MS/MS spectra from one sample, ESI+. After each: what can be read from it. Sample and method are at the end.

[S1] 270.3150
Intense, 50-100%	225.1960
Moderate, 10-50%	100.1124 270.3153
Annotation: Ion formula probably C18H40N+. Some main peaks are unassigned, so the spectrum may be mixed. Eluted at 6.0 min.

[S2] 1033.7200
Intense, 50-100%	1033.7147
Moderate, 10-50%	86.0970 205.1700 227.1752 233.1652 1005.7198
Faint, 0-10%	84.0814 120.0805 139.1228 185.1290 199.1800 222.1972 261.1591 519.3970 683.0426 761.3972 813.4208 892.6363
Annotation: By mass alone: 139.1228 C8H15N2+, 120.0805 C8H10N+, 86.0970 C5H12N+. Commonly read as 120.0805 (phenylalanine immonium), 86.0970 (leucine or isoleucine immonium), though other structures fit. Eluted at 6.0 min.

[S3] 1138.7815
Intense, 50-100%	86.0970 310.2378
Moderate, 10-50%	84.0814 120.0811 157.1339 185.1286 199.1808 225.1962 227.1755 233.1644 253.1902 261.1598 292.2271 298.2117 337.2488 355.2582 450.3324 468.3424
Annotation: By mass alone: 157.1339 C8H17N2O+, 120.0811 C8H10N+, 86.0970 C5H12N+. Commonly read as 120.0811 (phenylalanine immonium), 86.0970 (leucine or isoleucine immonium), though other structures fit. Eluted at 6.1 min.

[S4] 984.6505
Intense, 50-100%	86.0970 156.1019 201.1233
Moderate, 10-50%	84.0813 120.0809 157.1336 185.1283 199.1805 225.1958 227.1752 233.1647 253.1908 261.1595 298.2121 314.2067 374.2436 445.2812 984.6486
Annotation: By mass alone: 157.1336 C8H17N2O+, 156.1019 C8H14NO2+, 120.0809 C8H10N+, 86.0970 C5H12N+, 84.0813 C5H10N+. Commonly read as 120.0809 (phenylalanine immonium), 86.0970 (leucine or isoleucine immonium), 84.0813 (lysine or pipecolate immonium), though other structures fit. Eluted at 6.1 min.

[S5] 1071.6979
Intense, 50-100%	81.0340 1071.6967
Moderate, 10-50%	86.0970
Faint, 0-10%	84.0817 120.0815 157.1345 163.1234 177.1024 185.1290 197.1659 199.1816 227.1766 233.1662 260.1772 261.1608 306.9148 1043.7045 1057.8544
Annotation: By mass alone: 163.1234 C10H15N2+, 86.0970 C5H12N+, 81.0340 C5H5O+. Commonly read as 86.0970 (leucine or isoleucine immonium), though other structures fit. Eluted at 6.1 min.

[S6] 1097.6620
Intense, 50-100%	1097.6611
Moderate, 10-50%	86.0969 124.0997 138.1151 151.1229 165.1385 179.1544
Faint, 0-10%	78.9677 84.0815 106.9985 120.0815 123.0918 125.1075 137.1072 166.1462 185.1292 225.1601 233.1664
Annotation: By mass alone: 165.1385 C10H17N2+, 151.1229 C9H15N2+, 137.1072 C8H13N2+, 125.1075 C7H13N2+, 123.0918 C7H11N2+, 86.0969 C5H12N+. Commonly read as 86.0969 (leucine or isoleucine immonium), though other structures fit. Eluted at 6.1 min.

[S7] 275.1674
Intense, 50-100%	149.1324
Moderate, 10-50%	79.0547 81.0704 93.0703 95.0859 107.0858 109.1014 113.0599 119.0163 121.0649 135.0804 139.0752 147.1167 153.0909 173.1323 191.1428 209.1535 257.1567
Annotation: Ion formula probably C14H27O3S+. Confidence 0.65. Eluted at 6.1 min.
Annotated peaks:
  79.0547: C6H7+ (loss of C8H20O3S)
  81.0704: C6H9+ (loss of C8H18O3S)
  93.0703: C7H9+ (loss of C7H18O3S)
  95.0859: C7H11+ (loss of C7H16O3S)
  107.0858: C8H11+ (loss of C6H16O3S)
  109.1014: C8H13+ (loss of C6H14O3S)
  113.0599: C6H9O2+ (loss of C8H18OS)
  119.0163: C4H7O2S+ (loss of C10H20O)
  121.0649: C8H9O+ (loss of C6H18O2S)
  135.0804: C9H11O+ (loss of C5H16O2S)
  139.0752: C8H11O2+ (loss of C6H16OS)
  147.1167: C11H15+ (loss of C3H12O3S)
  149.1324: C11H17+ (loss of C3H10O3S)
  153.0909: C9H13O2+ (loss of C5H14OS)
  173.1323: C13H17+ (loss of CH10O3S)
  191.1428: C13H19O+ (loss of CH8O2S)
  209.1535: C13H21O2+ (loss of CH6OS)
  257.1567: C14H25O2S+ (loss of H2O)

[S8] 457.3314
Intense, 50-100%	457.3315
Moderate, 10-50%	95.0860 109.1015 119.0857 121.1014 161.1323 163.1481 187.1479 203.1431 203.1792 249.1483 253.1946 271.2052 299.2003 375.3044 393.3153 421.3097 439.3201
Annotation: Precursor loses H2O to 439.3201, 2 H2O to 421.3097, CH2O2 + H2O to 393.3153. By mass alone: 163.1481 C12H19+, 161.1323 C12H17+, 121.1014 C9H13+, 119.0857 C9H11+, 109.1015 C8H13+, 95.0860 C7H11+. Eluted at 6.1 min.

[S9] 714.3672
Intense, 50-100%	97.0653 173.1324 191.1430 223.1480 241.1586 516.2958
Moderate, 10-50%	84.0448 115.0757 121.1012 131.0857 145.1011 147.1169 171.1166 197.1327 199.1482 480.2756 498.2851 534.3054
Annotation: Precursor loses C6H12O6 to 534.3054. By mass alone: 173.1324 C13H17+, 171.1166 C13H15+, 147.1169 C11H15+, 145.1011 C11H13+, 131.0857 C10H11+, 121.1012 C9H13+, 115.0757 C6H11O2+, 97.0653 C6H9O+, 84.0448 C4H6NO+. Commonly read as 84.0448 (glutamate or glutamine fragment), though other structures fit. Ranked ion formulas (unconfirmed): C39H56NO9S+ (100% of fragment height). Eluted at 6.1 min.

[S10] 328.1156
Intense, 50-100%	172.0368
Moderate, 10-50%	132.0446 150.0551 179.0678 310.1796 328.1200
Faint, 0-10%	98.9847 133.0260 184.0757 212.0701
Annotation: Ranked ion formulas (unconfirmed): C16H17F3NO3+ (72% of fragment height); C16H19NNaO5+ (80% of fragment height). Eluted at 6.1 min.

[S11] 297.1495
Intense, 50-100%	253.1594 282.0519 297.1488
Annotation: Likely formula C14H26O3S ([M+Na]+, ion C14H26NaO3S+). This ion alone may not settle the call. Confidence 0.85. Eluted at 6.1 min.
Annotated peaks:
  253.1594: C13H26NaOS+ (loss of CO2)
  297.1488: precursor

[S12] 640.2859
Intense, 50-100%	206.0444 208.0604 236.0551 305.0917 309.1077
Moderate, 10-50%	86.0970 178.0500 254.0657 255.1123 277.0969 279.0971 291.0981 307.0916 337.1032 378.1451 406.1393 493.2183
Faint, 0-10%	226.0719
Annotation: By mass alone: 86.0970 C5H12N+. Ranked ion formulas (unconfirmed): C33H42N3O10+ (97% of fragment height). Eluted at 6.2 min.

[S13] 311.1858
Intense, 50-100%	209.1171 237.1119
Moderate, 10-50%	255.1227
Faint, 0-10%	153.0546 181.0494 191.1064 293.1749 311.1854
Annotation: Likely formula C17H26O5 ([M+H]+, ion C17H27O5+). Confidence 0.83. Eluted at 6.2 min.
Annotated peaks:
  153.0546: C8H9O3+ (loss of C9H18O2)
  181.0494: C9H9O4+ (loss of C8H18O)
  191.1064: C12H15O2+ (loss of C5H12O3)
  209.1171: C12H17O3+ (loss of C5H10O2)
  237.1119: C13H17O4+ (loss of C4H10O)
  255.1227: C13H19O5+ (loss of C4H8)
  293.1749: C17H25O4+ (loss of H2O)
  311.1854: precursor

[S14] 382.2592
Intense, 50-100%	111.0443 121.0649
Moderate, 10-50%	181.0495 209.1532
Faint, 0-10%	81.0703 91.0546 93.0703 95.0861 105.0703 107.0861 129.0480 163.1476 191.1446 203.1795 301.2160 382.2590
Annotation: Ion formula probably C21H36NO5+. Confidence 0.87. Eluted at 6.2 min.
Annotated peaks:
  81.0703: C6H9+
  91.0546: C7H7+
  93.0703: C7H9+
  95.0861: C7H11+
  105.0703: C8H9+
  107.0861: C8H11+
  111.0443: C6H7O2+
  121.0649: C8H9O+
  163.1476: C12H19+
  181.0495: C9H9O4+
  203.1795: C15H23+ (loss of C6H13NO5)
  209.1532: C13H21O2+ (loss of C8H15NO3)
  301.2160: C20H29O2+ (loss of CH7NO3)
  382.2590: precursor

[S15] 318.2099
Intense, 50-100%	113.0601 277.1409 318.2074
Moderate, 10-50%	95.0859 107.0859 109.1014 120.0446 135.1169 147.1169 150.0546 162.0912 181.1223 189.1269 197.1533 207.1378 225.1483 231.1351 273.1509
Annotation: Precursor loses C2H7N to 273.1509. By mass alone: 113.0601 C6H9O2+, 109.1014 C8H13+, 107.0859 C8H11+, 95.0859 C7H11+. Eluted at 6.2 min.

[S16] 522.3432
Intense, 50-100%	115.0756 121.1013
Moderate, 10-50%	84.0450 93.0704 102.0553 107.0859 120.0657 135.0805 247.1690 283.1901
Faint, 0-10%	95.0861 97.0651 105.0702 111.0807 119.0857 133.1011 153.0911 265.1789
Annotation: Ion formula probably C29H48NO7+. Confidence 0.77. Eluted at 6.3 min.
Annotated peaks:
  84.0450: C4H6NO+
  93.0704: C7H9+
  95.0861: C7H11+
  97.0651: C6H9O+
  102.0553: C4H8NO2+
  105.0702: C8H9+
  107.0859: C8H11+
  111.0807: C7H11O+
  115.0756: C6H11O2+
  119.0857: C9H11+
  120.0657: C4H10NO3+
  121.1013: C9H13+
  133.1011: C10H13+
  135.0805: C9H11O+
  153.0911: C9H13O2+
  247.1690: C16H23O2+
  265.1789: C16H25O3+
  283.1901: C16H27O4+

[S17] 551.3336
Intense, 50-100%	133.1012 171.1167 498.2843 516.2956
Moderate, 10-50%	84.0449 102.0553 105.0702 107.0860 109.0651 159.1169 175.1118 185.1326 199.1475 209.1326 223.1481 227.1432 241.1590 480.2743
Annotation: Ion formula probably C29H47N2O8+. This ion alone may not settle the call. Confidence 0.77. Eluted at 6.3 min.
Annotated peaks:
  84.0449: C4H6NO+
  102.0553: C4H8NO2+
  105.0702: C8H9+
  107.0860: C8H11+
  109.0651: C7H9O+
  133.1012: C10H13+
  159.1169: C12H15+
  171.1167: C13H15+
  175.1118: C12H15O+
  185.1326: C14H17+
  199.1475: C15H19+
  209.1326: C16H17+
  223.1481: C17H19+
  227.1432: C16H19O+
  241.1590: C17H21O+
  480.2743: C29H38NO5+ (loss of H9NO3)
  498.2843: C29H40NO6+ (loss of 2 H2O + NH3)
  516.2956: C29H42NO7+ (loss of H2O + NH3)

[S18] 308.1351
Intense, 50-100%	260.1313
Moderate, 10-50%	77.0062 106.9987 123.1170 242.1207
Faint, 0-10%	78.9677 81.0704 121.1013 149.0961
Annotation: Likely formula C13H25NO3S2 ([M+H]+, ion C13H26NO3S2+). Confidence 0.72. Eluted at 6.4 min.
Chance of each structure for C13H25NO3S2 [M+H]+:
  COCC(C)(C)C1OC1(C)CNC(=O)CCSSC (0.17)
  CCC(C)(CO)C1OC1(C)CNC(=O)CCSSC (0.17)
  something else (0.66)
Annotated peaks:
  77.0062: C2H5OS+
  78.9677: CH3S2+
  81.0704: C6H9+
  106.9987: C3H7S2+
  121.1013: C9H13+ (loss of C4H13NO3S2)
  123.1170: C9H15+ (loss of C4H11NO3S2)
  149.0961: C10H13O+ (loss of C3H13NO2S2)
  242.1207: C12H20NO2S+ (loss of CH6OS)
  260.1313: C12H22NO3S+ (loss of CH4S)

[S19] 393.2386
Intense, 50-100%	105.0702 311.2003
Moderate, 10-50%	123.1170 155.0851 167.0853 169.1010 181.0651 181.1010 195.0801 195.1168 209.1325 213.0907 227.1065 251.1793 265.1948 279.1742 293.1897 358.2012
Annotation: Precursor loses H2O + NH3 to 358.2012. Ranked ion formulas (unconfirmed): C21H33N2O5+ (90% of fragment height). Top candidate: [M+H]+ of C21H32N2O5. Under C21H33N2O5+: fragment formulas: 358.2012 C21H28NO4+, 279.1742 C20H23O+, 265.1948 C20H25+, 251.1793 C19H23+, 213.0907 C14H13O2+, 209.1325 C16H17+, 195.1168 C15H15+, 195.0801 C14H11O+, 181.1010 C14H13+, 181.0651 C13H9O+, 169.1010 C13H13+, 167.0853 C13H11+, 155.0851 C12H11+, 123.1170 C9H15+, 105.0702 C8H9+. Eluted at 6.4 min.

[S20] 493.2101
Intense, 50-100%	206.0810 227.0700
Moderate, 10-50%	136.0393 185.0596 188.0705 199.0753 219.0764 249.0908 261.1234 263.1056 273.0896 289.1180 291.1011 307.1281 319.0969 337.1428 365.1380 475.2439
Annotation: Unassigned. Eluted at 6.4 min.

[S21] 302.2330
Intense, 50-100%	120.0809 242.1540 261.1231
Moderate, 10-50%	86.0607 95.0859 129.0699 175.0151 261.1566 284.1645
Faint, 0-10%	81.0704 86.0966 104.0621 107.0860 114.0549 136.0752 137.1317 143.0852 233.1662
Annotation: By mass alone: 114.0549 C5H8NO2+, 95.0859 C7H11+, 86.0966 C5H12N+, 81.0704 C6H9+. Eluted at 6.4 min.

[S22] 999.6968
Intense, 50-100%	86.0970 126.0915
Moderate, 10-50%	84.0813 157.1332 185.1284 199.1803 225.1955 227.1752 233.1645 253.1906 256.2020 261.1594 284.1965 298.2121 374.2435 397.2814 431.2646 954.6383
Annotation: Precursor loses C2H7N to 954.6383. By mass alone: 157.1332 C8H17N2O+, 126.0915 C7H12NO+, 86.0970 C5H12N+, 84.0813 C5H10N+. Commonly read as 86.0970 (leucine or isoleucine immonium), 84.0813 (lysine or pipecolate immonium), though other structures fit. Eluted at 6.4 min.

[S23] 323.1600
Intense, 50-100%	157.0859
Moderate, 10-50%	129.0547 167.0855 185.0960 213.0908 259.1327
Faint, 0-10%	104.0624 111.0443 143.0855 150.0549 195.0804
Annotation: Ion formula probably C16H23N2O5+. Confidence 0.62. Eluted at 6.4 min.
Annotated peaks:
  111.0443: C6H7O2+
  129.0547: C6H9O3+ (loss of C10H14N2O2)
  143.0855: C11H11+ (loss of C5H12N2O5)
  150.0549: C8H8NO2+ (loss of C8H15NO3)
  157.0859: C8H13O3+ (loss of C8H10N2O2)
  167.0855: C13H11+ (loss of C3H12N2O5)
  185.0960: C13H13O+ (loss of C3H10N2O4)
  195.0804: C14H11O+ (loss of C2H12N2O4)
  213.0908: C14H13O2+ (loss of C2H10N2O3)

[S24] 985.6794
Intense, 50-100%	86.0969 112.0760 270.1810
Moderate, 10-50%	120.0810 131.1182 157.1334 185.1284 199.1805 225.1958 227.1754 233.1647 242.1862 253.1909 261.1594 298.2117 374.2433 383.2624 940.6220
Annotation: Precursor loses C2H7N to 940.6220. By mass alone: 157.1334 C8H17N2O+, 131.1182 C6H15N2O+, 120.0810 C8H10N+, 112.0760 C6H10NO+, 86.0969 C5H12N+. Commonly read as 120.0810 (phenylalanine immonium), 86.0969 (leucine or isoleucine immonium), though other structures fit. Eluted at 6.4 min.

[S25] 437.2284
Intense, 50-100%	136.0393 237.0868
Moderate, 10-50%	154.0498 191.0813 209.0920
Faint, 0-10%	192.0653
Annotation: Ion formula probably C22H33N2O7+. Confidence 0.84. Eluted at 6.4 min.
Chance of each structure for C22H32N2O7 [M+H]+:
  CCCCCCC1C(=O)OC(C)C(NC(=O)c2cccc(N)c2O)C(=O)OC(C)C1O (in silico) (0.10)
  something else (0.90)
Annotated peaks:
  136.0393: C7H6NO2+
  154.0498: C7H8NO3+
  191.0813: C10H11N2O2+
  192.0653: C10H10NO3+
  209.0920: C10H13N2O3+
  237.0868: C11H13N2O4+

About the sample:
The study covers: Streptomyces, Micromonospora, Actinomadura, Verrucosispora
Mass spectrometer: Q Exactive
Sample: material: bacterial culture crude extract; time: 7 days; medium: medium A1; method: Q Exactive, C18, positive mode; strain: PTE-040; extract: ethyl acetate
Dataset: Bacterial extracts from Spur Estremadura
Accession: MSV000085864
